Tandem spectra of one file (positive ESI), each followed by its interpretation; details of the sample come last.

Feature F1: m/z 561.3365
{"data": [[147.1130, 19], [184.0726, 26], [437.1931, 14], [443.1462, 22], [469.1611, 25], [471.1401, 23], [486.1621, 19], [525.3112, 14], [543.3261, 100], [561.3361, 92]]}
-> Losses from the precursor: H2O to 543.3261. Candidate ion formulas, none certain: C27H49N2O10+ (score 0.27, explains 28%). Elutes at 0.6 min.

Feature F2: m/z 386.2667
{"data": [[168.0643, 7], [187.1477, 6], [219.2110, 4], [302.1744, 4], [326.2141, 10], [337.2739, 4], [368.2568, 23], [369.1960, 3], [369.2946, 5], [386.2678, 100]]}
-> C24H36NO3+; most likely C24H35NO3 as [M+H]+. No structure assigned. Elutes at 1.8 min.
Candidates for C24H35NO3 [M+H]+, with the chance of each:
  0.07 CC=C(C)C1C(C)=CC2CCCC(C)C2C1C(O)=C1C(=O)NC(C(C)C)C1=O (in silico)
  0.05 CC=C(C)C1C(C)=CC2CCCC(C)C2C1C(=O)C1=C(O)C(CC)N(C)C1=O (in silico)
  0.88 something else
Peak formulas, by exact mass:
  168.0643 C8H10NO3+
  187.1477 C14H19+ loss of C10H17NO3
  219.2110 C16H27+ loss of C8H9NO3
  302.1744 C18H24NO3+ loss of C6H12
  368.2568 C24H34NO2+ loss of H2O
  386.2678 C24H36NO3+ precursor

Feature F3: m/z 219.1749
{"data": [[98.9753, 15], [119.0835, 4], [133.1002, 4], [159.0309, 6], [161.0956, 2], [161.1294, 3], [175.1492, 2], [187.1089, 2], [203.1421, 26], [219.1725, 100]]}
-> Low-mass fragments fit 133.1002 C10H13+. Elutes at 3.2 min.

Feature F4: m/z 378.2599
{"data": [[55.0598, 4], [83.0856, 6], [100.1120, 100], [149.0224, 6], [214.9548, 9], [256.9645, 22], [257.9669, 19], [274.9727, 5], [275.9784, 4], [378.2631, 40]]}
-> C22H36NO4+; most likely C22H35NO4 as [M+H]+. No structure assigned. Likely class: Benzene and substituted derivatives. Elutes at 2.8 min.
Candidates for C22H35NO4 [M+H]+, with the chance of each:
  0.17 CCCCCCCCOC(=O)c1ccccc1C(=O)OCCN(CC)CC
  0.83 something else
Peak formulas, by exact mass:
  83.0856 C6H11+
  100.1120 C6H14N+
  149.0224 C8H5O3+
  378.2631 C22H36NO4+ precursor

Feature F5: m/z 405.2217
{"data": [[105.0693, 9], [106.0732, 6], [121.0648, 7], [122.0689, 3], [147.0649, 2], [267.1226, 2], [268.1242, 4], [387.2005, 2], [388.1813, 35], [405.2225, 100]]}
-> Low-mass fragments fit 121.0648 C8H9O+, 105.0693 C8H9+. Candidate ion formulas, none certain: C18H33N2O8+ (score 0.11, explains 73%). Elutes at 0.5 min.

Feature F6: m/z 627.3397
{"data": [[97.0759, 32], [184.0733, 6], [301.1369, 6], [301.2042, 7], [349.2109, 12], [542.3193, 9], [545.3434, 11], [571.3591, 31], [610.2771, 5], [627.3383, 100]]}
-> Low-mass fragments fit 97.0759 C5H9N2+. Elutes at 2.1 min.

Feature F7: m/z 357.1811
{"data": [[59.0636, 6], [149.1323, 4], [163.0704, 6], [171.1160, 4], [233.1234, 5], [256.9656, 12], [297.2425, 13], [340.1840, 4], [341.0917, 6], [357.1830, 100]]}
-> Low-mass fragments fit 171.1160 C13H15+, 149.1323 C11H17+. Elutes at 1.0 min.

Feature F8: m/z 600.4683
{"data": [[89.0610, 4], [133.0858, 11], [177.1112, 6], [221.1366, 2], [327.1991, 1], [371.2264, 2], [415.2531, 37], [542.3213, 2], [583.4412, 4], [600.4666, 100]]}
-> Tentatively Polidocanol, CCCCCCCCCCCCOCCOCCOCCOCCOCCOCCOCCOCCOCCO or a related isomer (C30H62O10, [M+NH4]+). Likely class: Organooxygen compounds. Elutes at 1.5 min.
Candidates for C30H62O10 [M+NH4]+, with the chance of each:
  0.64 Polidocanol, CCCCCCCCCCCCOCCOCCOCCOCCOCCOCCOCCOCCOCCO
  0.03 CCCCCCCCCCC(C)OCCOCCOCCOCCOCCOCCOCCOCCOCCO (in silico)
  0.33 something else
Peak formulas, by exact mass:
  133.0858 C6H13O3+
  177.1112 C8H17O4+
  221.1366 C10H21O5+
  371.2264 C16H35O9+
  415.2531 C18H39O10+ loss of C12H27N
  583.4412 C30H63O10+ loss of NH3
  600.4666 C30H66NO10+ precursor

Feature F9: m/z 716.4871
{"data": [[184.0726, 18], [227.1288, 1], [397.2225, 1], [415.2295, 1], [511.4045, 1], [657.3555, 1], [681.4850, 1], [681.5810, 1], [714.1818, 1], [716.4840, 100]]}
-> C38H71NO9P+; most likely C38H70NO9P as [M+H]+. No structure assigned. Likely class: Glycerophospholipids. Elutes at 3.2 min.
Peak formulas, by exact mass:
  184.0726 C5H15NO4P+
  716.4840 C38H71NO9P+ precursor

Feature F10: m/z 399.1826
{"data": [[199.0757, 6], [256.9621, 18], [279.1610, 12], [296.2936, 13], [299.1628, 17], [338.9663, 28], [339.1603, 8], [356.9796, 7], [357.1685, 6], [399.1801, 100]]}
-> Losses from the precursor: C2H4O2 to 339.1603. Elutes at 1.5 min.

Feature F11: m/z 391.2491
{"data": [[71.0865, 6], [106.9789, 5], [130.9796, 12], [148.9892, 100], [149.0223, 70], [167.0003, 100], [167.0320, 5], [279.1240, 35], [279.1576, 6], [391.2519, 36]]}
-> Candidate ion formulas, none certain: C20H39O5S+ (score 0.09, explains 74%). Elutes at 2.2 min.

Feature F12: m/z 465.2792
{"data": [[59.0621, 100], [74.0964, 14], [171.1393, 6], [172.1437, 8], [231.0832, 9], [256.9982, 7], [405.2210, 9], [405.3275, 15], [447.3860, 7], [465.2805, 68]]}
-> Tentative composition C22H45N2O4S2+. Another ion of the same compound would help confirm this. Elutes at 4.0 min.

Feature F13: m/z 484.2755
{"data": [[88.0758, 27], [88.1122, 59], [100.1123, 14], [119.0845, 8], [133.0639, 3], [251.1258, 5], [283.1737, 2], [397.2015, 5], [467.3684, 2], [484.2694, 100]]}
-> Low-mass fragments fit 119.0845 C9H11+, 100.1123 C6H14N+, 88.1122 C5H14N+, 88.0758 C4H10NO+. Candidate ion formulas, none certain: C21H42NO11+ (score 0.47, explains 78%). Elutes at 0.9 min.

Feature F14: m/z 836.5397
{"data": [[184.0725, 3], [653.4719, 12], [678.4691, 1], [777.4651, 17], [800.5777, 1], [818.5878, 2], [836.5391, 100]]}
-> Likely the lipid PC 36:4;O2 (C44H80NO10P, [M+Na]+). Another ion of the same compound would help confirm this. Elutes at 3.5 min.
Peak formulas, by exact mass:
  777.4651 C41H71NaO10P+ loss of C3H9N
  836.5391 C44H80NNaO10P+ precursor

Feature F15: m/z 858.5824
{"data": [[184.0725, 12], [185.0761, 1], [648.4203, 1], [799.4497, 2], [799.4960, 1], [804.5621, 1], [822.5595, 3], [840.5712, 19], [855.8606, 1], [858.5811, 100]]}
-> Losses from the precursor: H2O to 840.5712, 2 H2O to 822.5595. Elutes at 3.5 min.

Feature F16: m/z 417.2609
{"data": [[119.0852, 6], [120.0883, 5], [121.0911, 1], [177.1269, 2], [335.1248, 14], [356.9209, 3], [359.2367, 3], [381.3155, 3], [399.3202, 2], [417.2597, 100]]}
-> Tentative composition C18H42O8P+. Another ion of the same compound would help confirm this. Elutes at 1.1 min.

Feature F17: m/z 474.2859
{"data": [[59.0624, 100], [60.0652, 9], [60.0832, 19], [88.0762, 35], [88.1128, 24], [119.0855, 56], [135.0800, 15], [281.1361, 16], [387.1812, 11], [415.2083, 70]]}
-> Low-mass fragments fit 119.0855 C9H11+, 88.1128 C5H14N+, 88.0762 C4H10NO+. Elutes at 0.6 min.

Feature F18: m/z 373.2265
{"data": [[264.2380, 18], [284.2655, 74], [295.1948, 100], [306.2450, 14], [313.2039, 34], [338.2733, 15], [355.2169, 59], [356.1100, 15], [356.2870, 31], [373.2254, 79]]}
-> Losses from the precursor: H2O to 355.2169, C2H4O2 to 313.2039. Elutes at 2.2 min.

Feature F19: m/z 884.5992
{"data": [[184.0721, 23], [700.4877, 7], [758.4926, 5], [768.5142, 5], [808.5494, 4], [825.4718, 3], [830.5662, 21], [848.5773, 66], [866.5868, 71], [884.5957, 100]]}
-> Losses from the precursor: H2O to 866.5868, 2 H2O to 848.5773, 3 H2O to 830.5662. Elutes at 3.0 min.

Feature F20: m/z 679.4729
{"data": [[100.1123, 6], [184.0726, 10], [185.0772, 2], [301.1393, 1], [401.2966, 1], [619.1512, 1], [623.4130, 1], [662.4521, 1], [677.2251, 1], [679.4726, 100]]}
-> Low-mass fragments fit 100.1123 C6H14N+. Elutes at 3.3 min.

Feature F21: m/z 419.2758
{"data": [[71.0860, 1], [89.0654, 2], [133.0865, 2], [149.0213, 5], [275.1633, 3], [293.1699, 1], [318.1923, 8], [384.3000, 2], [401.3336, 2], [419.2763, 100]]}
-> Tentative composition C23H40NaO5+. Another ion of the same compound would help confirm this. Elutes at 1.5 min.

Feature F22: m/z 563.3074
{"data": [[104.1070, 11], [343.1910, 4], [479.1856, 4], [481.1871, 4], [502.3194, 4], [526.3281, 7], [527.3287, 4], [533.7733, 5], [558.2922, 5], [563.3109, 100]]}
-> Losses from the precursor: HCl to 527.3287. Low-mass fragments fit 104.1070 C5H14NO+. Often a marker: 104.1070 (choline); isomers are possible. Elutes at 1.4 min.

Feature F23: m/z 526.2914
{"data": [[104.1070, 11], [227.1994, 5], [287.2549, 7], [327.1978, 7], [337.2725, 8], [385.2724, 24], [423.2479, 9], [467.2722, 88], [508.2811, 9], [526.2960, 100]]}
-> Composition C27H45NO7P+; not identified further. This scan alone may not settle the call. Elutes at 1.3 min.

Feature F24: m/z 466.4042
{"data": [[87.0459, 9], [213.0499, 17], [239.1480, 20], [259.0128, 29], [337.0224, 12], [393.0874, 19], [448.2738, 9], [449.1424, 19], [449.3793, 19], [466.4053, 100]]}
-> Losses from the precursor: NH3 to 449.3793. Elutes at 2.1 min.

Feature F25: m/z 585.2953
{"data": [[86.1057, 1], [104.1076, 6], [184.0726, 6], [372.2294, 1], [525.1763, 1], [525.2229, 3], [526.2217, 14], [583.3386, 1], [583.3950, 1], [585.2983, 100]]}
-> Losses from the precursor: C3H9N to 526.2217. Low-mass fragments fit 104.1076 C5H14NO+. Often a marker: 104.1076 (choline); isomers are possible. Elutes at 1.3 min.

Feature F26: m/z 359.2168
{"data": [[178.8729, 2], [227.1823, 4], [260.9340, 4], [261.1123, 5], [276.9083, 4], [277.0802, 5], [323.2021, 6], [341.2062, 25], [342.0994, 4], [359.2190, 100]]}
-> Losses from the precursor: H2O to 341.2062. Candidate ion formulas, none certain: C17H31N2O6+ (score 0.65, explains 21%). Top candidate: [M+H]+ of C17H30N2O6. Elutes at 0.5 min.

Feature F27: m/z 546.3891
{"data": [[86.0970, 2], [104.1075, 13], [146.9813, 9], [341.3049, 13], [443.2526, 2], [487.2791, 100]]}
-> Tentative composition C27H58NNaO6P+. Elutes at 2.4 min.

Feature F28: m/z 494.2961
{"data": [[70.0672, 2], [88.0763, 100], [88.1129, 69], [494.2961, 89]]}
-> Low-mass fragments fit 88.1129 C5H14N+, 88.0763 C4H10NO+. Candidate ion formulas, none certain: C23H44NO10+ (score 0.37, explains 93%). Elutes at 3.9 min.

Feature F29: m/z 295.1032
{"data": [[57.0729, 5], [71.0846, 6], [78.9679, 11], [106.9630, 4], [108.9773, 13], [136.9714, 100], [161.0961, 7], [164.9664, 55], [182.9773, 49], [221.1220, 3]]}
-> C12H23O4S2+; most likely C12H22O4S2 as [M+H]+. No structure assigned. Likely class: Carboxylic acids and derivatives. Elutes at 3.9 min.
Peak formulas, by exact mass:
  71.0846 C5H11+
  108.9773 C2H5OS2+ loss of C10H18O3
  136.9714 C3H5O2S2+ loss of C9H18O2
  161.0961 C11H13O+ loss of CH10O3S2
  164.9664 C4H5O3S2+ loss of C8H18O
  182.9773 C4H7O4S2+ loss of C8H16

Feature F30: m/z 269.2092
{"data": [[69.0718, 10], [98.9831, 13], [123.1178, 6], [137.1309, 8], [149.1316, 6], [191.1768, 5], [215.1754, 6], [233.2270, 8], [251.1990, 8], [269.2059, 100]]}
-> Tentative composition C14H30NaO3+. Another ion of the same compound would help confirm this. Elutes at 1.1 min.

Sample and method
Organism: Ovis aries
Dose: medium
Material: plasma
Treatment: gestational BPA
Data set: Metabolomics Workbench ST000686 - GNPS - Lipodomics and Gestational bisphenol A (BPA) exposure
